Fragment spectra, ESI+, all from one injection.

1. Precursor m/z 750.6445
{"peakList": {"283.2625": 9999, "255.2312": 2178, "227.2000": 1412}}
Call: No confident formula. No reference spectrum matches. Retention 539 s.

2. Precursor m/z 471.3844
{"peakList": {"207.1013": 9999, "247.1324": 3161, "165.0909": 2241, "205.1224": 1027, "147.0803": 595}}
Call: No confident formula. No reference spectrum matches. Retention 495 s.

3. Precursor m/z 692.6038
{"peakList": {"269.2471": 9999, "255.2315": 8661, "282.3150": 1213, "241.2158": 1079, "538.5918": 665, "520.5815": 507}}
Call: No confident formula. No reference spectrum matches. Retention 530 s.

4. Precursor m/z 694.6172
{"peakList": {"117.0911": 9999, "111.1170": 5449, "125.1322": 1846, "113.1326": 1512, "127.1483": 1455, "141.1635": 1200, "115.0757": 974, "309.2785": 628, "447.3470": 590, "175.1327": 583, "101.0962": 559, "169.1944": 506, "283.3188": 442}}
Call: Fragments with one fitting formula: 169.1944 C12H25+, 141.1635 C10H21+, 127.1483 C9H19+, 125.1322 C9H17+, 117.0911 C6H13O2+, 115.0757 C6H11O2+, 113.1326 C8H17+, 111.1170 C8H15+, 101.0962 C6H13O+. No confident formula. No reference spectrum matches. Retention 535 s.

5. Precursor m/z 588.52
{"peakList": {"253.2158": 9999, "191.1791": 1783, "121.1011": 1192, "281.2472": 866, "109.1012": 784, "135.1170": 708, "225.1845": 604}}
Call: Fragments with one fitting formula: 135.1170 C10H15+, 109.1012 C8H13+. No confident formula. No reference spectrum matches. Retention 518 s.

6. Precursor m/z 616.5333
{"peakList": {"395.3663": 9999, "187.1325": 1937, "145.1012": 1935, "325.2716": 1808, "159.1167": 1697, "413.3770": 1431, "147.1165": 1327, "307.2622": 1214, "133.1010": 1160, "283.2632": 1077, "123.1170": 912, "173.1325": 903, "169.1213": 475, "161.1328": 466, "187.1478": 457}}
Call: Fragments with one fitting formula: 173.1325 C13H17+, 159.1167 C12H15+, 147.1165 C11H15+, 145.1012 C11H13+, 133.1010 C10H13+, 123.1170 C9H15+. No confident formula. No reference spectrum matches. Retention 522 s.

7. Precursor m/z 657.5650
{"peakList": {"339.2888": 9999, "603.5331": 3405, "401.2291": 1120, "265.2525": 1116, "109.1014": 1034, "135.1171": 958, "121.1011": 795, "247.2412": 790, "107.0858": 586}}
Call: Fragments with one fitting formula: 135.1171 C10H15+, 109.1014 C8H13+, 107.0858 C8H11+. No confident formula. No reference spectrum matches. Retention 481 s.

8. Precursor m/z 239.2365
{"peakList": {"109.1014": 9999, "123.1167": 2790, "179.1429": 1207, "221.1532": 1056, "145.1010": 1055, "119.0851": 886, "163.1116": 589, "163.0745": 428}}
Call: Fragments with one fitting formula: 123.1167 C9H15+, 109.1014 C8H13+. No confident formula. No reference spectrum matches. Retention 490 s.

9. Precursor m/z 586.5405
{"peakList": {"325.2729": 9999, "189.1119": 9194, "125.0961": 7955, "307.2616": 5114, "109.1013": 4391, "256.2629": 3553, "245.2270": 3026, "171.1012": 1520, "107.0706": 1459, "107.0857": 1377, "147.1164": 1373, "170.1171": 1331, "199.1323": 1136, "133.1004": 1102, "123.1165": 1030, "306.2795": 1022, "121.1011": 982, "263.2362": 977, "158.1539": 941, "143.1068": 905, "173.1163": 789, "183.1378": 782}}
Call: Fragments with one fitting formula: 171.1012 C9H15O3+, 158.1539 C9H20NO+, 147.1164 C11H15+, 143.1068 C8H15O2+, 133.1004 C10H13+, 125.0961 C8H13O+, 123.1165 C9H15+, 109.1013 C8H13+, 107.0857 C8H11+, 107.0706 C4H11O3+. No confident formula. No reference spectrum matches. Retention 522 s.

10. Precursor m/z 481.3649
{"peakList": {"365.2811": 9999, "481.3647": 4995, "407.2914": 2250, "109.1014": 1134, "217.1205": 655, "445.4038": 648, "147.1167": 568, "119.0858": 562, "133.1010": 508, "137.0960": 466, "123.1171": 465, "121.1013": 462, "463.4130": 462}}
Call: Fragments with one fitting formula: 147.1167 C11H15+, 133.1010 C10H13+, 119.0858 C9H11+, 109.1014 C8H13+. No confident formula. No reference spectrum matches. Retention 478 s.

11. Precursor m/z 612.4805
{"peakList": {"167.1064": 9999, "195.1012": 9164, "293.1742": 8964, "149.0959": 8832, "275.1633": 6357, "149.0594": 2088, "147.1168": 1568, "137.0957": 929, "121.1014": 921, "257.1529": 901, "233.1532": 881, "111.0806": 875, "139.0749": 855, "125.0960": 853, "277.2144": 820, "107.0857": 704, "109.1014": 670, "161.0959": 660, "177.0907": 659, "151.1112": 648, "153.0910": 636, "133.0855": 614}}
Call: Fragments with one fitting formula: 149.0959 C10H13O+, 147.1168 C11H15+, 137.0957 C9H13O+, 133.0855 C6H13O3+, 125.0960 C8H13O+, 111.0806 C7H11O+, 109.1014 C8H13+, 107.0857 C8H11+. No confident formula. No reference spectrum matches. Retention 497 s.

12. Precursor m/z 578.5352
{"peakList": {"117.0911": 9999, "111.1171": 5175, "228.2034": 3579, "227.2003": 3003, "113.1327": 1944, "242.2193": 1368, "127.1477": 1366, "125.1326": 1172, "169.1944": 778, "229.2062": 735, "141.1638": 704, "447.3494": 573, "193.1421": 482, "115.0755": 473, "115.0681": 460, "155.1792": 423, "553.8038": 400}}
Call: Fragments with one fitting formula: 169.1944 C12H25+, 141.1638 C10H21+, 127.1477 C9H19+, 125.1326 C9H17+, 117.0911 C6H13O2+, 113.1327 C8H17+, 111.1171 C8H15+. No confident formula. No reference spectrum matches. Retention 520 s.

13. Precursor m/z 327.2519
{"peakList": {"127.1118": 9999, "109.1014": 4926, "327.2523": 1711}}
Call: Fragments with one fitting formula: 127.1118 C8H15O+, 109.1014 C8H13+. No confident formula. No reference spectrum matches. Retention 486 s.

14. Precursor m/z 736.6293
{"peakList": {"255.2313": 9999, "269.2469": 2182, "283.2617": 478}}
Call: No confident formula. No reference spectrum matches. Retention 526 s.

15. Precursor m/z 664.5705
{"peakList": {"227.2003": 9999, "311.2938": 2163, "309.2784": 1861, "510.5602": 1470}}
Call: No confident formula. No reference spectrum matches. Retention 507 s.

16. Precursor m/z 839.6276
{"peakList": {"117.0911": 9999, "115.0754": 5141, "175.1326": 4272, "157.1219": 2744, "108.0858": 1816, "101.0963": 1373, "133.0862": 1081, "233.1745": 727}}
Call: Fragments with one fitting formula: 157.1219 C9H17O2+, 133.0862 C6H13O3+, 117.0911 C6H13O2+, 115.0754 C6H11O2+, 101.0963 C6H13O+. No confident formula. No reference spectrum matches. Retention 481 s.

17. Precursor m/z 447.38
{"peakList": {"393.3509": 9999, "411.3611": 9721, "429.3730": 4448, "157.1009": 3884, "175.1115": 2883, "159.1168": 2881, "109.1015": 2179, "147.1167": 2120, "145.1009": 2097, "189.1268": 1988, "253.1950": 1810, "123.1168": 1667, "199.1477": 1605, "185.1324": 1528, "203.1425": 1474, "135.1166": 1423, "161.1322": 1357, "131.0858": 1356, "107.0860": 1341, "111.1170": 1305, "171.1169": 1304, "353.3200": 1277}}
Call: Fragments with one fitting formula: 171.1169 C13H15+, 161.1322 C12H17+, 159.1168 C12H15+, 157.1009 C12H13+, 147.1167 C11H15+, 145.1009 C11H13+, 135.1166 C10H15+, 131.0858 C10H11+, 123.1168 C9H15+, 111.1170 C8H15+, 109.1015 C8H13+, 107.0860 C8H11+. No confident formula. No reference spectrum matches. Retention 482 s.

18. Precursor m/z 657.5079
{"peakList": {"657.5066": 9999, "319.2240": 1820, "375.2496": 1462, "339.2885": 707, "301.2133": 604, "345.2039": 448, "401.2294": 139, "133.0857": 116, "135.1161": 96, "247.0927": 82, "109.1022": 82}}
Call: Fragments with one fitting formula: 135.1161 C10H15+, 133.0857 C6H13O3+. No confident formula. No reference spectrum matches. Retention 505 s.

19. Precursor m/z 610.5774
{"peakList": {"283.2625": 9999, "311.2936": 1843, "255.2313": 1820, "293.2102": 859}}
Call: No confident formula. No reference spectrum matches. Retention 476 s.

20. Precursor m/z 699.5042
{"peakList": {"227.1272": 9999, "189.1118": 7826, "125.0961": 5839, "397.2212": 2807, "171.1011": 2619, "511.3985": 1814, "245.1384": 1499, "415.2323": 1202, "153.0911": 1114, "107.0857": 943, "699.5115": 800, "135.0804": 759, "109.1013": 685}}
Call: Fragments with one fitting formula: 153.0911 C9H13O2+, 135.0804 C9H11O+, 125.0961 C8H13O+, 109.1013 C8H13+, 107.0857 C8H11+. No confident formula. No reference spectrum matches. Retention 474 s.

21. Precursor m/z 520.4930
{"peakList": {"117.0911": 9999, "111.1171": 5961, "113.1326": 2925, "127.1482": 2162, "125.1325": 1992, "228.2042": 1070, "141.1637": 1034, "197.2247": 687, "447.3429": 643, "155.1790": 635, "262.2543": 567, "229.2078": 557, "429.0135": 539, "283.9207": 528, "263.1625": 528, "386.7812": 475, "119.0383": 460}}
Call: Fragments with one fitting formula: 155.1790 C11H23+, 141.1637 C10H21+, 127.1482 C9H19+, 125.1325 C9H17+, 117.0911 C6H13O2+, 113.1326 C8H17+, 111.1171 C8H15+. No confident formula. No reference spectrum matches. Retention 514 s.

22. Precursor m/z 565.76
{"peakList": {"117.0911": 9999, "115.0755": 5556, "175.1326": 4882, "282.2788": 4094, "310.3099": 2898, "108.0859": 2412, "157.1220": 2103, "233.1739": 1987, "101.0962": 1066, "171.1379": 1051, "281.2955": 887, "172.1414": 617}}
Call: Fragments with one fitting formula: 171.1379 C10H19O2+, 157.1220 C9H17O2+, 117.0911 C6H13O2+, 115.0755 C6H11O2+, 101.0962 C6H13O+. No confident formula. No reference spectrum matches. Retention 483 s.

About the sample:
Listed for the study as a whole: Homo sapiens, Felis catus
MS platform: qExactive
Run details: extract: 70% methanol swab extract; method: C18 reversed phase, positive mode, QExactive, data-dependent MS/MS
Study: Fermentation Festival Samples GNPS
Repository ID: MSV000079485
